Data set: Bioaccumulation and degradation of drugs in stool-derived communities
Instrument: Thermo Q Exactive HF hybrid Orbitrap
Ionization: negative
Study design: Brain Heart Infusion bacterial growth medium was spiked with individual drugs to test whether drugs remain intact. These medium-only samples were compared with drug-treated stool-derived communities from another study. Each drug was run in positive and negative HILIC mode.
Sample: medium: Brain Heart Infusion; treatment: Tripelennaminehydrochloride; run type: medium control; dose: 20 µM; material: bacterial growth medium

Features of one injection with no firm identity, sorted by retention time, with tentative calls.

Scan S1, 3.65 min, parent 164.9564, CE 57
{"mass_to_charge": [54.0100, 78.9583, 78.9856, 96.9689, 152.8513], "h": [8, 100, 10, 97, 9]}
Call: Reads as inorganic or metal-containing ion.

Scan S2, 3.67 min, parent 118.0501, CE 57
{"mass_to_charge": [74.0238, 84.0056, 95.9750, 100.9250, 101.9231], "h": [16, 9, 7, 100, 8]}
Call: Ion formula C4H8NO3-; adduct and structure open. This scan alone may not settle the call. The spectrum may be mixed.

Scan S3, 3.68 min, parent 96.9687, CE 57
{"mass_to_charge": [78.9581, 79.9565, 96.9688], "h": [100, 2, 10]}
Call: Precursor loses H2O to 78.9581. Best ion formula, uncertain: CH2ClO3-. This scan alone may not settle the call.

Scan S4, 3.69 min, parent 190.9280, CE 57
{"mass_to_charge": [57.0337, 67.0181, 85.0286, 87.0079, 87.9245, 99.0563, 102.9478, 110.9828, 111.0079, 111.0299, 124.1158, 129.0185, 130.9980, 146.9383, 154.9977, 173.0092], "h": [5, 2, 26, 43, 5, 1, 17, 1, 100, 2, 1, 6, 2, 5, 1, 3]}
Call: Reads as inorganic or metal-containing ion. This scan alone may not settle the call. The spectrum may be mixed.

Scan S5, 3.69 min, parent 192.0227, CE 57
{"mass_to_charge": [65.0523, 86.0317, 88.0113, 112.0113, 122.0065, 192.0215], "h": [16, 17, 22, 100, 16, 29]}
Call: Best ion formula, uncertain: C6H7O7-. The selected precursor is its M+1 isotope peak.

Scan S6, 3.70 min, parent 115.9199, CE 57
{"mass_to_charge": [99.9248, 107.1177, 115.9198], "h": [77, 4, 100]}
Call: Reads as inorganic or metal-containing ion. This scan alone may not settle the call. The spectrum may be mixed.

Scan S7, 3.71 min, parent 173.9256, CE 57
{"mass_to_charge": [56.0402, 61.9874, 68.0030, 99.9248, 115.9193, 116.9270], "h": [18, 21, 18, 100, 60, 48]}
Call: Reads as metal adduct ion.

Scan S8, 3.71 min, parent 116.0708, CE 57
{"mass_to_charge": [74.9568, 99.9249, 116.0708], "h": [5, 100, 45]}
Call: Ion formula C5H10NO2-; adduct and structure open. This scan alone may not settle the call. The spectrum may be mixed.
